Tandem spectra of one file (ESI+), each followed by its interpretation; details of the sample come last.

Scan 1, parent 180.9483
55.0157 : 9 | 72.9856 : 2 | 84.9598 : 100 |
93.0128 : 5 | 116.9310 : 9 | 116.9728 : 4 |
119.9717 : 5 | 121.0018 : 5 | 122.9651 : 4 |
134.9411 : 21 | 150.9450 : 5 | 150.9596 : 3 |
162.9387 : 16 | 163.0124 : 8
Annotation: Reads as inorganic or metal-containing ion. (p = 0.80). RT 7.4 min.

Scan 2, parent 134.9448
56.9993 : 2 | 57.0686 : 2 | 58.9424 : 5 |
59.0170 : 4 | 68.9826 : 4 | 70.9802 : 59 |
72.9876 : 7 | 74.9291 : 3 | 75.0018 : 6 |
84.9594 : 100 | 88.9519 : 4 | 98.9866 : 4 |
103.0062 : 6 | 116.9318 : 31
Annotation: Reads as inorganic or metal-containing ion. (p = 0.80). RT 7.4 min.

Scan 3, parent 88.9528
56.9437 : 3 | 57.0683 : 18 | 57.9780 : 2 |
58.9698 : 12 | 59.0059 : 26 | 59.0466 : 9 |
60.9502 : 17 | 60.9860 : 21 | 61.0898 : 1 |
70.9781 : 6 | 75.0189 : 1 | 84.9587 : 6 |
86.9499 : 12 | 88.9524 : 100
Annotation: Reads as inorganic or metal-containing ion. (p = 0.80). RT 7.6 min.

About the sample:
Source: Mus musculus
MS platform: 6545 Q-TOF LC/MS
Preparation in this study: BALF extracted with chloroform-methanol-water (1:3:1); Agilent 6545 Q-TOF, Poroshell 120 SB-C18 reversed-phase column, positive ESI mode, MS1 threshold 1E4, MS2 1E3.
Sample metadata: material: bronchoalveolar lavage fluid; extract: chloroform-methanol-water (1:3:1); health: ARDS; latitude and longitude as deposited: 40.00 N, 83.02 W; treatment: ARDS, sham treatment
Study: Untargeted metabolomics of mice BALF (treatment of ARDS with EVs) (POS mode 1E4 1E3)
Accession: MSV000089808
